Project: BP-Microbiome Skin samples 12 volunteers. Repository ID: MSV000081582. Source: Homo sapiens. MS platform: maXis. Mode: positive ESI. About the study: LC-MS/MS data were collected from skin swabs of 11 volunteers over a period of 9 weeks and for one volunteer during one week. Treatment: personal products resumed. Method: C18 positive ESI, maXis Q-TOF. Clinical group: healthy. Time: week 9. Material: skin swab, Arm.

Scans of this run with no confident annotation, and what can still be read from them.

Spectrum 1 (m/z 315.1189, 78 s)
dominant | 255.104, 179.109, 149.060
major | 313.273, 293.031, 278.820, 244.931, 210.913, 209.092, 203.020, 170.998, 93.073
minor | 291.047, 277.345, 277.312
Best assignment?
Best ion formula, uncertain: C16H20NaO5+. This scan alone may not settle the call. Some main peaks are unassigned, so the spectrum may be mixed.

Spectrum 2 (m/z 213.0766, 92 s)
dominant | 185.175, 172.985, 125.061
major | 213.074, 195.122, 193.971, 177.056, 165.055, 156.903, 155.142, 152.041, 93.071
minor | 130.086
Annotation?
Neutral losses: 2 H2O to 177.056. Low-mass fragments fit 125.061 C7H9O2+, 93.071 C7H9+.

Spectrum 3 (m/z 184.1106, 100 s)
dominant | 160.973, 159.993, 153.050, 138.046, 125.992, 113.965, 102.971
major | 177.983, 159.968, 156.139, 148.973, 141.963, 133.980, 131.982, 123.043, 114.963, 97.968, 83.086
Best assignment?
Low-mass fragments fit 83.086 C6H11+.

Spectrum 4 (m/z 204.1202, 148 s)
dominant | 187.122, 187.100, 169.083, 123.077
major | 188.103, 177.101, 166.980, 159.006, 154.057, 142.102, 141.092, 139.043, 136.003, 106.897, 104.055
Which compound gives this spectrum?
Neutral losses: H2O + NH3 to 169.083.

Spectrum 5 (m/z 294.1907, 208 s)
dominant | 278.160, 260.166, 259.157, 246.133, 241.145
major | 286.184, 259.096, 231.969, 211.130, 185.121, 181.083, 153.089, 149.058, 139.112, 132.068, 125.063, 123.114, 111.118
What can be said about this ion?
Not annotated.

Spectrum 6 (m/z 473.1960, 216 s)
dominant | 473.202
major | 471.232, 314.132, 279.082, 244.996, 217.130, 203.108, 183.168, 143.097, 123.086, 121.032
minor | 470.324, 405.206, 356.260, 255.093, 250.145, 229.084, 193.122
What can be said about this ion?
Best ion formula, uncertain: C20H34NaO11+. Another ion of the same compound would help confirm this. Some main peaks are unassigned, so the spectrum may be mixed.

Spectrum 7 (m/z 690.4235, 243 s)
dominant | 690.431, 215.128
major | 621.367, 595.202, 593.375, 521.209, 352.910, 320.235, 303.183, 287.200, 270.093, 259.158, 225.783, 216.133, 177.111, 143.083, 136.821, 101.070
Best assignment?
Low-mass fragments fit 101.070 C4H9N2O+.

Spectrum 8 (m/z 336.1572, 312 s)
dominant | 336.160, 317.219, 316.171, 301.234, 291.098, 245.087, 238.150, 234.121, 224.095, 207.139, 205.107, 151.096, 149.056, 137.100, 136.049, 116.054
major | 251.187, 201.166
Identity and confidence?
Neutral losses: C2H7N to 291.098.

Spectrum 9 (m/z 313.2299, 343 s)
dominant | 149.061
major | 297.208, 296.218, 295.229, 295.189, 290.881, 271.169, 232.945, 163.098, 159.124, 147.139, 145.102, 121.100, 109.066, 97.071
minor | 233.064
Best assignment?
Low-mass fragments fit 145.102 C11H13+, 109.066 C7H9O+.

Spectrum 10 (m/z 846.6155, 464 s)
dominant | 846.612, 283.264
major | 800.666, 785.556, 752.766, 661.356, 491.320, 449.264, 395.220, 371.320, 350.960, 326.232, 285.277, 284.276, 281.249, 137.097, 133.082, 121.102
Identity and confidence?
Low-mass fragments fit 137.097 C9H13O+, 121.102 C9H13+.

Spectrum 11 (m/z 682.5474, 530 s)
dominant | 682.544 [precursor], 227.200 [C14H27O2+]
minor | 680.543, 679.588, 679.188, 672.007, 668.528 [C36H70N5O6+ loss of CH2], 664.460, 663.467, 663.448, 495.266, 404.758, 327.077, 253.293, 228.203, 217.192 [C11H25N2O2+], 212.217, 131.069 [C6H11O3+]
Which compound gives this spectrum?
Best ion formula, uncertain: C37H72N5O6+. The call may need more than this one scan. Estimated probability 0.63.

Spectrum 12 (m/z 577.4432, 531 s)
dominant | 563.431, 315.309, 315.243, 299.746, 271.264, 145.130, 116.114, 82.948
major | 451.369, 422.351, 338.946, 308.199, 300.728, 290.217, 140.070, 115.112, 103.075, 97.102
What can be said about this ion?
Best ion formula, uncertain: C35H61O6+. This scan alone may not settle the call. Some main peaks are unassigned, so the spectrum may be mixed.

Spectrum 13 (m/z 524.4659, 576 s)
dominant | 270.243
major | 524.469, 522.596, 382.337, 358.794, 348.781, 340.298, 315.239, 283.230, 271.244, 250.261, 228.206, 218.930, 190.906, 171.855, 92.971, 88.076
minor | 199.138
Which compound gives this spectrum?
Low-mass fragments fit 88.076 C4H10NO+.

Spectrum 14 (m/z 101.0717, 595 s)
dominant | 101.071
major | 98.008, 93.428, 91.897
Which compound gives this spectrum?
Best ion formula, uncertain: C4H9N2O+. This scan alone may not settle the call.
